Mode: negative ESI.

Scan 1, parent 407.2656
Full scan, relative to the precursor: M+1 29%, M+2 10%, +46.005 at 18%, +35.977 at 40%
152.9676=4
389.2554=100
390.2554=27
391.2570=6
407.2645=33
Ion formula probably C20H39O8-. A better scan would help confirm this. Confidence 0.79. Elutes at 366 s.
Annotated peaks: 407.2645 = C20H39O8- (precursor); 389.2554 = C20H37O7-; 152.9676 = C2HO8-

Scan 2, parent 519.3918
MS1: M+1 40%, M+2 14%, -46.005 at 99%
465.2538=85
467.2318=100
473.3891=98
Ion formula probably C28H55O8-. A better scan would help confirm this. Some main peaks are unassigned, so the spectrum may be mixed. Elutes at 375 s.

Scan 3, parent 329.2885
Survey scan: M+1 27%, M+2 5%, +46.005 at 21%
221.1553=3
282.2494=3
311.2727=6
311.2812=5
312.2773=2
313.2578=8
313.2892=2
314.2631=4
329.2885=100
Ion formula probably C20H39O3-. The selected precursor is its M+2 isotope peak. Elutes at 367 s.

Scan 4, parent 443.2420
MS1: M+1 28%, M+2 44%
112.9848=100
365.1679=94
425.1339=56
Ion formula probably C20H40ClO8-. This ion alone may not settle the call. Some main peaks are unassigned, so the spectrum may be mixed. Elutes at 355 s.

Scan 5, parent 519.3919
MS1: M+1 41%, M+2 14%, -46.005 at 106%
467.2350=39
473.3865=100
Ion formula probably C28H55O8-. Confidence 0.67. Elutes at 377 s.
Annotated peaks: 473.3865 = C27H53O6-

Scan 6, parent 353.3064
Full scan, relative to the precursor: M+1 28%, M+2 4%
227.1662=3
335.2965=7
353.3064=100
Likely formula C22H42O3 ([M-H]-, ion C22H41O3-). Confidence 0.83. Elutes at 371 s.
Annotated peaks: 353.3064 = C22H41O3- (precursor); 335.2965 = C22H39O2-; 227.1662 = C13H23O3-

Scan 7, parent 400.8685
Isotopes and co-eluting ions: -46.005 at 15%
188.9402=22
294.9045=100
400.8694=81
Likely inorganic or metal-containing ion. A better scan would help confirm this. Confidence 0.78. Elutes at 407 s.

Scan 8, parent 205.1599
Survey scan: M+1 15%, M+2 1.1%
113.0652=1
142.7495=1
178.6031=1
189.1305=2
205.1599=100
The ion is C14H21O-. A better scan would help confirm this. Elutes at 354 s.

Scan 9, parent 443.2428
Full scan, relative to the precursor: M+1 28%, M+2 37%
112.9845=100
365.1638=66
Ion formula probably C20H40ClO8-. This ion alone may not settle the call. Some main peaks are unassigned, so the spectrum may be mixed. Elutes at 359 s.

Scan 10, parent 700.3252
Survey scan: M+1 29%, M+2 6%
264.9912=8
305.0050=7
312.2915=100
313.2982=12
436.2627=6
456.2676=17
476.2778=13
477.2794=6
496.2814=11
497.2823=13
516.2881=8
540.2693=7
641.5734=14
Formula candidates: C37H51NO10P- (score 0.31, explains 92%). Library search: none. Elutes at 379 s.

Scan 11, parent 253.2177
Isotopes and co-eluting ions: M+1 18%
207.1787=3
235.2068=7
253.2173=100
Likely formula C16H30O2 ([M-H]-, ion C16H29O2-). A better scan would help confirm this. Confidence 0.85. Elutes at 366 s.
Annotated peaks: 253.2173 = C16H29O2- (precursor); 235.2068 = C16H27O-

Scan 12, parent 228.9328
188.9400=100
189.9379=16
Likely inorganic or metal-containing ion. A better scan would help confirm this. Confidence 0.78. Elutes at 406 s.

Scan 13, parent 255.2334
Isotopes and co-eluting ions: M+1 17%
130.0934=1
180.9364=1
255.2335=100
The ion is C16H31O2-. A better scan would help confirm this. Elutes at 393 s.

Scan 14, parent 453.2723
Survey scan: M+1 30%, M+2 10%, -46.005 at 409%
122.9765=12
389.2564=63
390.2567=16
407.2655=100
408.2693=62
Neutral losses: CH2O2 to 407.2655, CH2O2 + H2O to 389.2564. No confident formula. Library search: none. Elutes at 379 s.

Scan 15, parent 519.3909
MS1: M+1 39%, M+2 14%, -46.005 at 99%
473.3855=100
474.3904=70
Ion formula probably C28H55O8-. Confidence 0.72. Elutes at 379 s.
Annotated peaks: 473.3855 = C27H53O6-

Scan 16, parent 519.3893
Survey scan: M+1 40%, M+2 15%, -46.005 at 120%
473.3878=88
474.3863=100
Ion formula probably C28H55O8-. A better scan would help confirm this. Some main peaks are unassigned, so the spectrum may be mixed. Elutes at 370 s.

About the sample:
MS platform: Bruker timsTOF
Run type: blank
Sample metadata: material: Gametophyte of algae; site: no; sample source: Wash; chromatography: Reversed phase; Phenomenex Kinetex C18 (50 x 2.1mm,1.7um); year: no
Dataset: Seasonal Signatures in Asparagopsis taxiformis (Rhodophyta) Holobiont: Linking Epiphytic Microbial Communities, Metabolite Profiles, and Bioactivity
